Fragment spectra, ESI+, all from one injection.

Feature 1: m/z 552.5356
81.0724 : 94
82.0675 : 243
96.0810 : 60 C6H10N+
109.1053 : 47
226.0481 : 30
236.2378 : 130 C16H30N+
238.2540 : 139 C16H32N+
248.2420 : 46
250.2549 : 1000 C17H32N+
251.2546 : 187
255.2588 : 30
268.2692 : 92
269.2698 : 30
550.6328 : 50
Result: C35H70NO3+; most likely C35H69NO3 as [M+H]+. No structure assigned. Class: Sphingolipids. (p = 0.88). Retention time: 391 s.

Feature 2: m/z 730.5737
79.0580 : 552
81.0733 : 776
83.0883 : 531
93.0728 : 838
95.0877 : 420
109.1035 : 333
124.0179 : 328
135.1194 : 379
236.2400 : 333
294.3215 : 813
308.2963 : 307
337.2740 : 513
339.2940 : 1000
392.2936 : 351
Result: Ion formula probably C41H81NO7P+. Some main peaks are unassigned, so the spectrum may be mixed. Retention time: 493 s.

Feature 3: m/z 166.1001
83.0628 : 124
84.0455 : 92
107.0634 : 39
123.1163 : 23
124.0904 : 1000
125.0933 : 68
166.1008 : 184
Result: Losses from the precursor: C2H2O to 124.0904. No formula scored well. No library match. Retention time: 546 s.

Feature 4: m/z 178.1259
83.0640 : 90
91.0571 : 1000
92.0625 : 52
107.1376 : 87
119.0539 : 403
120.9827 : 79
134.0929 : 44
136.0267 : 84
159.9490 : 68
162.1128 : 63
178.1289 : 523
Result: Candidate ion formulas, none certain: C8H20NOS+ 0.32. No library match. Retention time: 555 s.

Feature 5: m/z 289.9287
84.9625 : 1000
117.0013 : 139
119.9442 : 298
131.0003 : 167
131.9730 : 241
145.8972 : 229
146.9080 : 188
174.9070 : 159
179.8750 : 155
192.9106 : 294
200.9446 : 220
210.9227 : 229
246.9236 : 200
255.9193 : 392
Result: Losses from the precursor: HNCO to 246.9236. No formula scored well. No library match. Retention time: 595 s.

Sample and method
Species: Mus musculus
Mass spectrometer: maXis
Study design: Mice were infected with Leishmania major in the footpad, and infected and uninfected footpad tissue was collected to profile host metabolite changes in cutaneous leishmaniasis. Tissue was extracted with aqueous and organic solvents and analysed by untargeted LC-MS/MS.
Run details: material: ear tissue
Title: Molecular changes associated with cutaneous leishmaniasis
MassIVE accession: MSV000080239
